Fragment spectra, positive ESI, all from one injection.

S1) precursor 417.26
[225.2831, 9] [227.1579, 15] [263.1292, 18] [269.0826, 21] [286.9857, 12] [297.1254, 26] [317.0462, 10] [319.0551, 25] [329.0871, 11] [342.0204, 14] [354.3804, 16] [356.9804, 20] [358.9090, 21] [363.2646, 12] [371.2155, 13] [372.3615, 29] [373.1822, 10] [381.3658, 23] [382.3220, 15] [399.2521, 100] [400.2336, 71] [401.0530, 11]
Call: No formula scored well. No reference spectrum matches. Retention 0.8 min.

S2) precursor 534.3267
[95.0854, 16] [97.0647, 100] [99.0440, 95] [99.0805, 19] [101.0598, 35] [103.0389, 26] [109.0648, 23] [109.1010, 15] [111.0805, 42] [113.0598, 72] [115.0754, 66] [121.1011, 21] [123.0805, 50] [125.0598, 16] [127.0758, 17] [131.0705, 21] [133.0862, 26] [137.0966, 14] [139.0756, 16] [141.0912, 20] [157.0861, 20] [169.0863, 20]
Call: Low-mass fragments fit 141.0912 C8H13O2+, 137.0966 C9H13O+, 133.0862 C6H13O3+, 131.0705 C6H11O3+, 127.0758 C7H11O2+, 121.1011 C9H13+, 109.1010 C8H13+, 103.0389 C4H7O3+, 95.0854 C7H11+. Commonly read as 133.0862 (polyethylene glycol unit), though other structures fit. No formula scored well. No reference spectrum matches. Retention 3.2 min.

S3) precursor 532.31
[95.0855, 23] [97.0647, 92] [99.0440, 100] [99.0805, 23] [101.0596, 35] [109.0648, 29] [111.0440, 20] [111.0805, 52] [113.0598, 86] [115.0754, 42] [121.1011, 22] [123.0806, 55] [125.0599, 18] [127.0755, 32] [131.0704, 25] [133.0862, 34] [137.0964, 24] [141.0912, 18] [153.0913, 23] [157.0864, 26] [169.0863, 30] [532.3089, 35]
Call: Low-mass fragments fit 157.0864 C8H13O3+, 137.0964 C9H13O+, 133.0862 C6H13O3+, 123.0806 C8H11O+, 121.1011 C9H13+, 95.0855 C7H11+. Commonly read as 133.0862 (polyethylene glycol unit), though other structures fit. No formula scored well. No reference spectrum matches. Retention 3.2 min.

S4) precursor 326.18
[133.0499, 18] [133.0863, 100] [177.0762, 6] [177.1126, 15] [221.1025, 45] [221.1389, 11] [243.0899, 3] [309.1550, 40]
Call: Low-mass fragments fit 133.0863 C6H13O3+. Commonly read as 133.0863 (polyethylene glycol unit), though other structures fit. No formula scored well. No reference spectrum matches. Retention 3.5 min.

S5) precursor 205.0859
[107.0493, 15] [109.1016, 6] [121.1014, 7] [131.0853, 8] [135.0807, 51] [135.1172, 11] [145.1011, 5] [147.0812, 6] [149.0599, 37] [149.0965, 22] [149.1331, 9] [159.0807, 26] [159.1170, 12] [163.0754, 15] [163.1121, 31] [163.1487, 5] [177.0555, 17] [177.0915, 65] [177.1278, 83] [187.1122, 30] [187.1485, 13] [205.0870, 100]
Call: Low-mass fragments fit 149.0965 C10H13O+, 145.1011 C11H13+, 135.0807 C9H11O+, 131.0853 C10H11+, 109.1016 C8H13+, 107.0493 C7H7O+. No formula scored well. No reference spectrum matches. Retention 3.8 min.

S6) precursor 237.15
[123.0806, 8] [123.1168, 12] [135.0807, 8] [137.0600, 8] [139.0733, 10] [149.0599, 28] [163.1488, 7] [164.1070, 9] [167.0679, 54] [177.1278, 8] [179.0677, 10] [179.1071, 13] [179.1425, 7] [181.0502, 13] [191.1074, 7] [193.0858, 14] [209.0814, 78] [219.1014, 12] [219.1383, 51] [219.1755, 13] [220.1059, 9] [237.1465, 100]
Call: Low-mass fragments fit 163.1488 C12H19+, 135.0807 C9H11O+, 123.1168 C9H15+, 123.0806 C8H11O+. No formula scored well. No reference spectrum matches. Retention 4.3 min.

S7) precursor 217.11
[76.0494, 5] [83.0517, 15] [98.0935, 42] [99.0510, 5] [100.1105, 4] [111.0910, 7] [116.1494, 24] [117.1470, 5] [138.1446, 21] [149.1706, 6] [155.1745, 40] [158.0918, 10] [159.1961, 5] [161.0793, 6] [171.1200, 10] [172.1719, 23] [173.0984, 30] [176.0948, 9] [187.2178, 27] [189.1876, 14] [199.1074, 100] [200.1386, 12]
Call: Low-mass fragments fit 111.0910 C6H11N2+. No formula scored well. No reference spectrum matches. Retention 4.4 min.

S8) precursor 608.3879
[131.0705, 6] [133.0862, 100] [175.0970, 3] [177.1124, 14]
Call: Low-mass fragments fit 133.0862 C6H13O3+, 131.0705 C6H11O3+. Commonly read as 133.0862 (polyethylene glycol unit), though other structures fit. No formula scored well. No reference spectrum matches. Retention 4.4 min.

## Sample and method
Source: Homo sapiens
MS platform: LTQ Orbitrap Velos
Sample: extract: MPLEx chloroform phase (lipids); treatment: mock infection; material: primary human microvascular endothelial cells; time: 36 h; method: lipidomics, positive mode, HSS T3 column, LTQ Orbitrap Velos
Data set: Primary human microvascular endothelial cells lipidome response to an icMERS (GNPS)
